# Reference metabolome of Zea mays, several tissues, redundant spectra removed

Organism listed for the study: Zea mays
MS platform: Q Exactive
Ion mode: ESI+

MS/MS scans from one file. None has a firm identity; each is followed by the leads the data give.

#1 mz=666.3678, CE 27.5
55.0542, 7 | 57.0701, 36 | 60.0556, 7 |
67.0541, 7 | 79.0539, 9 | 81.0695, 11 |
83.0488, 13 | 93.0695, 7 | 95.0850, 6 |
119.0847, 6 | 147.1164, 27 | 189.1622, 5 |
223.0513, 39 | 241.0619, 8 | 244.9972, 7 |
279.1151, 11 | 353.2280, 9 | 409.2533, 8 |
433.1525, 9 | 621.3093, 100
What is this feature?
Neutral losses: C2H7N to 621.3093. Small ions: 147.1164 C11H15+, 95.0850 C7H11+, 93.0695 C7H9+, 83.0488 C5H7O+, 81.0695 C6H9+, 79.0539 C6H7+, 67.0541 C5H7+, 57.0701 C4H9+, 55.0542 C4H7+.

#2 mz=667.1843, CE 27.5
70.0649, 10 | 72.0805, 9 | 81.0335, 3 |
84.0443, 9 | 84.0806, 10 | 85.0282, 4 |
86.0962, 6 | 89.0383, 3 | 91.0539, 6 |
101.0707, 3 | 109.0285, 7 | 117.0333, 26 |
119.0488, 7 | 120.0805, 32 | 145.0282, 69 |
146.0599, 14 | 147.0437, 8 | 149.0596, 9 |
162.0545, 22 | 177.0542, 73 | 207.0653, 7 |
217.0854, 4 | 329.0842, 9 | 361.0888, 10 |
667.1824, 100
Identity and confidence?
Small ions: 120.0805 C8H10N+, 109.0285 C6H5O2+, 91.0539 C7H7+, 86.0962 C5H12N+, 84.0806 C5H10N+, 84.0443 C4H6NO+, 72.0805 C4H10N+, 70.0649 C4H8N+. Commonly read as 120.0805 (phenylalanine immonium), though other structures fit.

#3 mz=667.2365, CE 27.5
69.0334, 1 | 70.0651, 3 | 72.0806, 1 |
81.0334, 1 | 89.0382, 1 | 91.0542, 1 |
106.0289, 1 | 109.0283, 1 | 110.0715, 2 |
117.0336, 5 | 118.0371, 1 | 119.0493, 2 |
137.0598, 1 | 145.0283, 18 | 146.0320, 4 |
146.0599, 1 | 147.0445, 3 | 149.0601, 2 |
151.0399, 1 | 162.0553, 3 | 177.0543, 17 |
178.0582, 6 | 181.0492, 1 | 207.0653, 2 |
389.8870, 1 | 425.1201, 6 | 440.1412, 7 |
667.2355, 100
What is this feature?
Small ions: 137.0598 C8H9O2+, 110.0715 C5H8N3+, 109.0283 C6H5O2+, 91.0542 C7H7+, 89.0382 C7H5+, 81.0334 C5H5O+, 72.0806 C4H10N+, 70.0651 C4H8N+, 69.0334 C4H5O+. Commonly read as 70.0651 (proline immonium), though other structures fit.

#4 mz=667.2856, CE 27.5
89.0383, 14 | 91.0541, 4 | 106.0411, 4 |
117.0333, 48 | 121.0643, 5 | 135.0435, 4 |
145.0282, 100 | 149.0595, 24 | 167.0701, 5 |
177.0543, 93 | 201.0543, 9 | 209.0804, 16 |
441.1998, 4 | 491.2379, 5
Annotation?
Formula candidates: C35H43N2O11+ (score 0.25, explains 97%). Small ions: 89.0383 C7H5+.

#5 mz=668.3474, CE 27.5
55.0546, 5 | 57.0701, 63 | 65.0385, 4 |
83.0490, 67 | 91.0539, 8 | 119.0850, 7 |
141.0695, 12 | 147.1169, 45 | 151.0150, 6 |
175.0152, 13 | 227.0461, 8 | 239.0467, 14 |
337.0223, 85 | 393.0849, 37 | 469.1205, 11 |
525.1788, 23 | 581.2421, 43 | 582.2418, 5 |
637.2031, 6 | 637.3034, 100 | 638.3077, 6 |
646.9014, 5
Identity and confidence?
Formula candidates: C34H56NO8P2+ (score 0.18, explains 89%). Neutral losses: CH5N to 637.3034. Small ions: 147.1169 C11H15+, 141.0695 C11H9+, 119.0850 C9H11+, 91.0539 C7H7+, 83.0490 C5H7O+, 57.0701 C4H9+, 55.0546 C4H7+.

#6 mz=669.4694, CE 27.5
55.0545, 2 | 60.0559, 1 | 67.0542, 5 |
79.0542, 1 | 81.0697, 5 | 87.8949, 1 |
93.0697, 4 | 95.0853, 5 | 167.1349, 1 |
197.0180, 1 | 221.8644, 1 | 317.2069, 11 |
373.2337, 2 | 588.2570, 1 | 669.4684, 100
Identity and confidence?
Best ion formula, uncertain: C39H66NaO7+. This spectrum alone may not be enough to confirm it.
Assigned peaks: 669.4684 C39H66NaO7+ precursor; 373.2337 C21H34NaO4+; 95.0853 C7H11+; 93.0697 C7H9+; 81.0697 C6H9+; 79.0542 C6H7+; 67.0542 C5H7+; 55.0545 C4H7+

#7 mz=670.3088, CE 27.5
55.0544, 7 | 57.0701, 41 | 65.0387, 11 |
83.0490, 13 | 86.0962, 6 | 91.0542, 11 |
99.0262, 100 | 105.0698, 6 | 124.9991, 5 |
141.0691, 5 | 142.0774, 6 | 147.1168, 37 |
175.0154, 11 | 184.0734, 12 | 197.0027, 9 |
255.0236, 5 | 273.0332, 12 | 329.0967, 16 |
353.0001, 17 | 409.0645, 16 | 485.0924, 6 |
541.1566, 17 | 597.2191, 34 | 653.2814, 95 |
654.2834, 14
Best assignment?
Neutral losses: NH3 to 653.2814. Small ions: 147.1168 C11H15+, 105.0698 C8H9+, 91.0542 C7H7+, 86.0962 C5H12N+, 83.0490 C5H7O+, 65.0387 C5H5+, 57.0701 C4H9+, 55.0544 C4H7+.

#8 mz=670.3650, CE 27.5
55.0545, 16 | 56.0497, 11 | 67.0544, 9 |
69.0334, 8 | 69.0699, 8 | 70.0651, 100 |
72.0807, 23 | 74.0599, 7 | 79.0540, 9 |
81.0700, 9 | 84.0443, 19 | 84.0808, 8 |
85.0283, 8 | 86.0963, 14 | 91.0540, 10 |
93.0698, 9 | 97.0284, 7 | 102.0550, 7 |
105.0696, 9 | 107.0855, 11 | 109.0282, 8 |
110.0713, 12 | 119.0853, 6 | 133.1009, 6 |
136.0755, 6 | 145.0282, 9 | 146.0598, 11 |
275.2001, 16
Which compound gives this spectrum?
Formula candidates: C30H56NO15+ (score 0.65, explains 95%); C31H52N5O11+ (score 0.33, explains 100%). If C30H56NO15+: assigned ions: 275.2001 C18H27O2+, 145.0282 C9H5O2+, 133.1009 C10H13+, 119.0853 C9H11+, 109.0282 C6H5O2+, 107.0855 C8H11+, 105.0696 C8H9+, 97.0284 C5H5O2+, 93.0698 C7H9+, 91.0540 C7H7+, 85.0283 C4H5O2+, 81.0700 C6H9+, 79.0540 C6H7+, 69.0699 C5H9+, 69.0334 C4H5O+, 67.0544 C5H7+, 55.0545 C4H7+.

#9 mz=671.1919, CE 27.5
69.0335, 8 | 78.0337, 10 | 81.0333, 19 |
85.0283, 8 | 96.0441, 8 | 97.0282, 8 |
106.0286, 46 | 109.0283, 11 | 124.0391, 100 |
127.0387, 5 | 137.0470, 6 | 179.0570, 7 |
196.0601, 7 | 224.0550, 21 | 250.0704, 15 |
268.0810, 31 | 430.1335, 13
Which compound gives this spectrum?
Formula candidates: C28H35N2O17+ (score 0.22, explains 97%). Small ions: 124.0391 C6H6NO2+, 109.0283 C6H5O2+, 97.0282 C5H5O2+, 96.0441 C5H6NO+, 85.0283 C4H5O2+, 81.0333 C5H5O+, 78.0337 C5H4N+, 69.0335 C4H5O+.

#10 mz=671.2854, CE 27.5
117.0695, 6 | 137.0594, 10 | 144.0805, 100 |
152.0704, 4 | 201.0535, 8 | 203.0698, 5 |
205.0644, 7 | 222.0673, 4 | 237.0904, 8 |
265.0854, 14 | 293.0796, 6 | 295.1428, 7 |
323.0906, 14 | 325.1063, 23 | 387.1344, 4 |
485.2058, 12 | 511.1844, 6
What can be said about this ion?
Small ions: 144.0805 C10H10N+, 117.0695 C9H9+.

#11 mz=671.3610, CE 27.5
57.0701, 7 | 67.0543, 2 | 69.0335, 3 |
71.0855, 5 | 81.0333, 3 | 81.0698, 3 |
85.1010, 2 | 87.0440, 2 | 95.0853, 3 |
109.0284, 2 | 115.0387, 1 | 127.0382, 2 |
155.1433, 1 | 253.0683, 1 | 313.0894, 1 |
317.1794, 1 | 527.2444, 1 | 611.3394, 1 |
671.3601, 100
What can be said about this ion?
Formula candidates: C32H56NaO13+ (score 0.52, explains 97%); C38H55O8S+ (score 0.47, explains 97%). If right, neutral C32H56O13, [M+Na]+. If C32H56NaO13+: main product ions: 611.3394 C30H52NaO11+, 527.2444 C24H40NaO11+, 313.0894 C12H18NaO8+, 253.0683 C10H14NaO6+, 155.1433 C10H19O+, 127.0382 C6H7O3+, 115.0387 C5H7O3+, 109.0284 C6H5O2+, 95.0853 C7H11+, 87.0440 C4H7O2+, 85.1010 C6H13+, 81.0698 C6H9+, 81.0333 C5H5O+, 71.0855 C5H11+, 69.0335 C4H5O+, 67.0543 C5H7+, 57.0701 C4H9+. Neutral losses: C2H4O2 to 611.3394.

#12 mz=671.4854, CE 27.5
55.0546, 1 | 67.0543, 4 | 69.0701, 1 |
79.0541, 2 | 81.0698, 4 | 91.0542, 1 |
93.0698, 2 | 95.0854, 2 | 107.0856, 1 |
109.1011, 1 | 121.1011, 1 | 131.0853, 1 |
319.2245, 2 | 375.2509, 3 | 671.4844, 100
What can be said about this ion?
Best ion formula, uncertain: C39H68NaO7+.
Assigned peaks: 671.4844 C39H68NaO7+ precursor; 375.2509 C21H36NaO4+; 319.2245 C18H32NaO3+; 131.0853 C10H11+; 121.1011 C9H13+; 109.1011 C8H13+; 107.0856 C8H11+; 95.0854 C7H11+; 93.0698 C7H9+; 91.0542 C7H7+; 81.0698 C6H9+; 79.0541 C6H7+; 69.0701 C5H9+; 67.0543 C5H7+; 55.0546 C4H7+

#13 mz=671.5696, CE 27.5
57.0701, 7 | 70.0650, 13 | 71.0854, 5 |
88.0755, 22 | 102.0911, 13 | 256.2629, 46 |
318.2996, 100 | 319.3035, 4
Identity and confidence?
Formula candidates: C42H75N2O4+ (score 0.12, explains 87%). Small ions: 102.0911 C5H12NO+, 88.0755 C4H10NO+, 70.0650 C4H8N+, 57.0701 C4H9+.

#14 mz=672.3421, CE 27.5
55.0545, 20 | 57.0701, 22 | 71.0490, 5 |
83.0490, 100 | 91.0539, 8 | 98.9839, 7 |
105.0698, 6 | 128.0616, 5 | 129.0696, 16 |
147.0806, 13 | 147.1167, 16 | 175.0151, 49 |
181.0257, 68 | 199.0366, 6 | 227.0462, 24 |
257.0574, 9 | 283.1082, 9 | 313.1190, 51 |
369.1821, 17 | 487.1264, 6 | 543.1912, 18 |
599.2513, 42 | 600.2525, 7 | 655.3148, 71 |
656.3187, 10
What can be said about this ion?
Ion C33H56NO9P2+, likely [M+NH4]+ of C33H52O9P2; structure open.
Candidates for C33H52O9P2 [M+NH4]+, with the chance of each: 0.13 CC(C)(C)c1ccc(OP(=O)(O)OCC2(CO)COP(=O)(Oc3ccc(C(C)(C)C)cc3C(C)(C)C)OC2)c(C(C)(C)C)c1 (in silico); 0.87 none of these
Assigned peaks: 655.3148 C33H53O9P2+ (loss of NH3); 599.2513 C29H45O9P2+ (loss of C4H11N); 543.1912 C25H37O9P2+; 487.1264 C21H29O9P2+; 369.1821 C19H30O5P+; 313.1190 C15H22O5P+; 283.1082 C14H20O4P+; 257.0574 C11H14O5P+; 227.0462 C10H12O4P+; 199.0366 C5H12O6P+; 181.0257 C5H10O5P+; 175.0151 C6H8O4P+; 147.1167 C11H15+; 147.0806 C10H11O+; 129.0696 C10H9+; 105.0698 C8H9+; 98.9839 H4O4P+; 91.0539 C7H7+; 83.0490 C5H7O+; 71.0490 C4H7O+; 57.0701 C4H9+; 55.0545 C4H7+

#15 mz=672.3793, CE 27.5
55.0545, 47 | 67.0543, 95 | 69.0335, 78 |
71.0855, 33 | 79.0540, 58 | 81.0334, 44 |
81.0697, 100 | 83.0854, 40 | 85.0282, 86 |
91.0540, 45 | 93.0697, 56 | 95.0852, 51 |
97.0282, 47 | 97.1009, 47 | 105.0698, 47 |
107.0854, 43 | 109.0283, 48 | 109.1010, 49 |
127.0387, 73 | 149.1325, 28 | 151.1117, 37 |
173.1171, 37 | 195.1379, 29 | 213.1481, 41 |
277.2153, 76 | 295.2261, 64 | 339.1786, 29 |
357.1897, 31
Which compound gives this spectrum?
Formula candidates: C30H58NO15+ (score 0.86, explains 100%). If right, neutral C30H54O15, [M+NH4]+. If C30H58NO15+: fragment formulas: 357.1897 C18H29O7+, 339.1786 C18H27O6+, 295.2261 C18H31O3+, 277.2153 C18H29O2+, 213.1481 C12H21O3+, 195.1379 C12H19O2+, 173.1171 C9H17O3+, 151.1117 C10H15O+, 149.1325 C11H17+, 127.0387 C6H7O3+, 109.1010 C8H13+, 109.0283 C6H5O2+, 107.0854 C8H11+, 105.0698 C8H9+, 97.1009 C7H13+, 97.0282 C5H5O2+, 95.0852 C7H11+, 93.0697 C7H9+, 91.0540 C7H7+, 85.0282 C4H5O2+, 83.0854 C6H11+, 81.0697 C6H9+, 81.0334 C5H5O+, 79.0540 C6H7+, 71.0855 C5H11+, 69.0335 C4H5O+, 67.0543 C5H7+, 55.0545 C4H7+.

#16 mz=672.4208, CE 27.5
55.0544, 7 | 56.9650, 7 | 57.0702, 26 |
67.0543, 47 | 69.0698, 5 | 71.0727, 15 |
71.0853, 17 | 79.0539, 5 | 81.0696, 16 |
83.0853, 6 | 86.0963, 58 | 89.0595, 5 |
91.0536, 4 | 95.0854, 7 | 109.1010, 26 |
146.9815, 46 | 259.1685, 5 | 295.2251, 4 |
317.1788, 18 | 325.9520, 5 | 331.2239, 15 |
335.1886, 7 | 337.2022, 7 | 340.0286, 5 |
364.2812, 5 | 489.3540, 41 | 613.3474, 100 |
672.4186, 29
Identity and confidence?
Ion C33H64NNaO9P+, likely [M+Na]+ of C33H64NO9P; structure open. Class: Glycerophospholipids.
Assigned peaks: 672.4186 C33H64NNaO9P+ precursor; 613.3474 C30H55NaO9P+ (loss of C3H9N); 489.3540 C28H50NaO5+; 364.2812 C20H39NNaO3+; 331.2239 C19H32NaO3+; 259.1685 C17H23O2+; 146.9815 C2H5NaO4P+; 109.1010 C8H13+; 95.0854 C7H11+; 91.0536 C7H7+; 86.0963 C5H12N+; 83.0853 C6H11+; 81.0696 C6H9+; 79.0539 C6H7+; 71.0853 C5H11+; 69.0698 C5H9+; 67.0543 C5H7+; 57.0702 C4H9+; 55.0544 C4H7+

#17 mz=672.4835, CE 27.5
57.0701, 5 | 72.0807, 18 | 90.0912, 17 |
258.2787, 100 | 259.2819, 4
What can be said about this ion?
Formula candidates: C40H66NO7+ (score 0.81, explains 93%). If right, neutral C40H65NO7, [M+H]+. If C40H66NO7+: fragments: 258.2787 C16H36NO+, 90.0912 C4H12NO+, 72.0807 C4H10N+, 57.0701 C4H9+.

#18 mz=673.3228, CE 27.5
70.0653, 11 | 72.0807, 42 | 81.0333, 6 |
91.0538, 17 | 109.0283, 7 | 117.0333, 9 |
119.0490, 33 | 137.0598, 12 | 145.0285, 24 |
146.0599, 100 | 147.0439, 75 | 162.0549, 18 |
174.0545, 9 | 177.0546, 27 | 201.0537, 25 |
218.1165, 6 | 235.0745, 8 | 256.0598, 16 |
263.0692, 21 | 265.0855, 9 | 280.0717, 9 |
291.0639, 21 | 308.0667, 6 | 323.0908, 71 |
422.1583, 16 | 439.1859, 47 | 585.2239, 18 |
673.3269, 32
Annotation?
Small ions: 137.0598 C8H9O2+, 109.0283 C6H5O2+, 91.0538 C7H7+, 81.0333 C5H5O+, 72.0807 C4H10N+, 70.0653 C4H8N+. Commonly read as 91.0538 (benzyl or tropylium), though other structures fit.

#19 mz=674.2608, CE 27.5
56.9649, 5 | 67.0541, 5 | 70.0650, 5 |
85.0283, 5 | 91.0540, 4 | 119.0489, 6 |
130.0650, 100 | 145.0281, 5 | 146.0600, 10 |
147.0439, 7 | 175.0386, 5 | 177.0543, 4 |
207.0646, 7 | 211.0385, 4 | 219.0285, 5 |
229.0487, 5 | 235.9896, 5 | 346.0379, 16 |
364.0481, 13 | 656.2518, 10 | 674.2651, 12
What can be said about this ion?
Formula candidates: C25H44N3O18+ (score 0.30, explains 92%); C23H49NO19P+ (score 0.17, explains 96%). Small ions: 130.0650 C9H8N+, 85.0283 C4H5O2+. Commonly read as 130.0650 (indole methylene), though other structures fit.
